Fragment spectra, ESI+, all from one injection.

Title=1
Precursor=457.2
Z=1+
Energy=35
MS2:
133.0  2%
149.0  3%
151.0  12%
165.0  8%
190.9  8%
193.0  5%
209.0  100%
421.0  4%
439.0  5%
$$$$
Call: Best ion formula, uncertain: C22H33O10+. This spectrum alone may not be enough to confirm it. Observed at 20.9 min.

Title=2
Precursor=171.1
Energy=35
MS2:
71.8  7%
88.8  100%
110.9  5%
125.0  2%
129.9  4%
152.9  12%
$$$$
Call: Best ion formula, uncertain: C9H19N2O+. This spectrum alone may not be enough to confirm it. Observed at 20.9 min.

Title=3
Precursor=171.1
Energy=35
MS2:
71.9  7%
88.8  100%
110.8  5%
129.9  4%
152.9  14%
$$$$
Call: Best ion formula, uncertain: C9H19N2O+. This spectrum alone may not be enough to confirm it. Observed at 21.0 min.

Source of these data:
Organism listed for the study: Solanum lycopersicum
Instrument: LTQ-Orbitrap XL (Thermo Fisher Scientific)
This injection: organism: Solanum lycopersicum; isolate: KTP001; tissue: fruit
Project: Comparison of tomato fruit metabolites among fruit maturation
